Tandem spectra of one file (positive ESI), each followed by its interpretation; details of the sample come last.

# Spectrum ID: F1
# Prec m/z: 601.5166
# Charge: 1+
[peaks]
601.5187 <1.00> = C39H69O4+ (precursor)
95.0853 <0.51> = C7H11+
109.1010 <0.35> = C8H13+
121.1011 <0.28> = C9H13+
135.1168 <0.26> = C10H15+
263.2368 <0.22> = C18H31O+
123.1167 <0.20> = C9H15+
97.1009 <0.16> = C7H13+
149.1325 <0.15> = C11H17+
265.2527 <0.15> = C18H33O+
93.0696 <0.13> = C7H9+
107.0854 <0.12> = C8H11+
137.1324 <0.12> = C10H17+
545.4928 <0.10> = C36H65O3+ (C3H4O lost)
163.1482 <0.10> = C12H19+
161.1325 <0.08> = C12H17+
111.1168 <0.08> = C8H15+
151.1482 <0.08> = C11H19+
Call: Ion C39H69O4+, likely [M+H-H2O]+ of C39H70O5; structure open. Retention time: 27.7 min.

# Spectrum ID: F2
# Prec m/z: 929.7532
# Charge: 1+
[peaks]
647.5725 <1.00> = C43H76NaO2+
673.5843 <0.95>
597.5436 <0.45> = C37H73O5+
625.5858 <0.40>
649.5733 <0.40>
599.5580 <0.35> = C37H75O5+
648.5654 <0.23>
674.5601 <0.22>
623.5826 <0.18>
600.5817 <0.12>
626.5866 <0.09>
651.6158 <0.09>
598.5348 <0.09>
650.5696 <0.08>
911.8192 <0.05>
672.7032 <0.05>
646.5668 <0.04>
645.5866 <0.04>
Call: Tentative composition C59H102NaO6+. Retention time: 27.5 min.

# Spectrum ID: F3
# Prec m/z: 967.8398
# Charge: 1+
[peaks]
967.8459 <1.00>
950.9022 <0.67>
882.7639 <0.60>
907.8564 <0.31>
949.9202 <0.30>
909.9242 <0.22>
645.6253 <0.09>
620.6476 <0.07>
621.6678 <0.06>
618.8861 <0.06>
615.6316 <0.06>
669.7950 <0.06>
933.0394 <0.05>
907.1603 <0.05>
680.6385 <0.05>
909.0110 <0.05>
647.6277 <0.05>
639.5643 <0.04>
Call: Tentative composition C61H111N2O6+. This ion alone may not settle the call. Retention time: 28.0 min.

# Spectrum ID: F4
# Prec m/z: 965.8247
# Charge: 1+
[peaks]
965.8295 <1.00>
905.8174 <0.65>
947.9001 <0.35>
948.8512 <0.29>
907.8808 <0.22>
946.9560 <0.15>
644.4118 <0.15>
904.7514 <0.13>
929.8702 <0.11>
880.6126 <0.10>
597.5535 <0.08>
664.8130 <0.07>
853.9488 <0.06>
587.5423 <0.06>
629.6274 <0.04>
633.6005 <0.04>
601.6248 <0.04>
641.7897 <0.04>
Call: Tentative composition C61H109N2O6+. This ion alone may not settle the call. Retention time: 27.6 min.

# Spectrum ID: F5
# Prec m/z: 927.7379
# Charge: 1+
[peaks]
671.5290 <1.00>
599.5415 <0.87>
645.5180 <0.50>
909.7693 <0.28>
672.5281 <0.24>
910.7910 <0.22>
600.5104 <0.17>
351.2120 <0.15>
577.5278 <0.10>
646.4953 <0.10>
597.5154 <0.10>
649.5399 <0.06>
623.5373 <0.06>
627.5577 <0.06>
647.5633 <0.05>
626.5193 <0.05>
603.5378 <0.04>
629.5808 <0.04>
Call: Ion formula C59H100NaO6+; adduct and structure open. A better scan would help confirm this. Retention time: 27.4 min.

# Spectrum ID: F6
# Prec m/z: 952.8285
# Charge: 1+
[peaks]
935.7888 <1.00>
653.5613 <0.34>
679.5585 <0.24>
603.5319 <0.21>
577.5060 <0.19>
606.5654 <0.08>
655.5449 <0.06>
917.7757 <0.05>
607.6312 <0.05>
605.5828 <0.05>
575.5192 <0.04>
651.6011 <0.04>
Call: Tentative composition C61H110NO6+. Retention time: 27.9 min.

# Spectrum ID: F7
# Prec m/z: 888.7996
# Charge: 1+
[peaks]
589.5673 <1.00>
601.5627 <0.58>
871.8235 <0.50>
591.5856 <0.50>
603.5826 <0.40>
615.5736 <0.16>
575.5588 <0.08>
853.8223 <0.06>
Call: Ion formula C56H106NO6+; adduct and structure open. A better scan would help confirm this. Retention time: 27.9 min.

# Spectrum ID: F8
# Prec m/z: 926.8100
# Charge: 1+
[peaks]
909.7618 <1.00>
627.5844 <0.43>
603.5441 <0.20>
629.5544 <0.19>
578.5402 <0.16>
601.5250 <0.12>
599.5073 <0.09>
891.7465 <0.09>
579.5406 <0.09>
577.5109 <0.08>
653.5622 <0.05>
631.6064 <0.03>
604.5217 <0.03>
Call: Ion formula C59H108NO6+; adduct and structure open. A better scan would help confirm this. Retention time: 27.8 min.

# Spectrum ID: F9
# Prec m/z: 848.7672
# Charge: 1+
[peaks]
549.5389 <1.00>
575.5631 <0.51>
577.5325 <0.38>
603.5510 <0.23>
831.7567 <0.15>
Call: Ion formula C53H102NO6+; adduct and structure open. Much of the strong signal is not assigned to this ion. Retention time: 27.6 min.

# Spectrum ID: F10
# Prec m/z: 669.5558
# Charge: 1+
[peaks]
669.5575 <1.00> = C45H74NaO2+ (precursor)
301.2137 <0.99> = C18H30NaO2+
369.3513 <0.11> = C27H45+
161.1324 <0.04>
147.1167 <0.04>
Call: A weak lead: CE 18:3, C45H74O2, [M+Na]+. Retention time: 28.0 min.

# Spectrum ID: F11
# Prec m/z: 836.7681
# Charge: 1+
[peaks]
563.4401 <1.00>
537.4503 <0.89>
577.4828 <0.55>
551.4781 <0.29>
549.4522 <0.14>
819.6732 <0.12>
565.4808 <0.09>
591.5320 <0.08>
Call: Ion formula C52H102NO6+; adduct and structure open. A better scan would help confirm this. Much of the strong signal is not assigned to this ion. Retention time: 27.9 min.

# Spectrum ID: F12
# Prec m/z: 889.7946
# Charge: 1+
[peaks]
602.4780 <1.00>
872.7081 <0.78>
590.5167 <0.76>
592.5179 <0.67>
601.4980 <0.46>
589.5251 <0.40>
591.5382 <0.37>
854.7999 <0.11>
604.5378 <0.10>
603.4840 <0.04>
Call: Tentative composition C55H105N2O6+. This ion alone may not settle the call. Much of the strong signal is not assigned to this ion. Retention time: 27.8 min.

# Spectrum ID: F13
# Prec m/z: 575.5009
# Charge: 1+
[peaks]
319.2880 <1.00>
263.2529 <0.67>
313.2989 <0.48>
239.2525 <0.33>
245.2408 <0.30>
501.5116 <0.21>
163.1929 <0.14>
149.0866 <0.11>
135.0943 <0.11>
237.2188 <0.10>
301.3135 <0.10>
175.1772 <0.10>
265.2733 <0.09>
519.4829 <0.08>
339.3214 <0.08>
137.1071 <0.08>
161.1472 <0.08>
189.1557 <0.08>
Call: Ion formula C37H67O4+; adduct and structure open. A better scan would help confirm this. Much of the strong signal is not assigned to this ion. Retention time: 27.7 min.

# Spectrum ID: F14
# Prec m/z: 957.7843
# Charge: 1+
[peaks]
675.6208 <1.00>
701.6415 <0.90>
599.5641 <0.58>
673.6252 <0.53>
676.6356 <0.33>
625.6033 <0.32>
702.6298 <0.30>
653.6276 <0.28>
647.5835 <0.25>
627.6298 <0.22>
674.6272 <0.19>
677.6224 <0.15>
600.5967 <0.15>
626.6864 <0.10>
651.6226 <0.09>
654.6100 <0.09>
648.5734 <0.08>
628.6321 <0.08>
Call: Tentative composition C61H106NaO6+. A better scan would help confirm this. Retention time: 28.0 min.

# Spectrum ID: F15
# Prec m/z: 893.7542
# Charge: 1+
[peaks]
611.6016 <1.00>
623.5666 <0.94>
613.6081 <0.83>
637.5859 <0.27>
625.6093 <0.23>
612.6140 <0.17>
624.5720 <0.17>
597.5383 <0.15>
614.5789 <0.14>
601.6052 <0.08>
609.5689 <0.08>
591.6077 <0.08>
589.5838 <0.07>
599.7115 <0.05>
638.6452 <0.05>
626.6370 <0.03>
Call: Tentative composition C56H102NaO6+. A better scan would help confirm this. Retention time: 28.0 min.

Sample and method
Sample origin: Homo sapiens
MS platform: LTQ Velos ETD
Material: blood plasma
Clinical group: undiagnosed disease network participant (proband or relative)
Method: LC-MS/MS lipidomics, positive mode
Title: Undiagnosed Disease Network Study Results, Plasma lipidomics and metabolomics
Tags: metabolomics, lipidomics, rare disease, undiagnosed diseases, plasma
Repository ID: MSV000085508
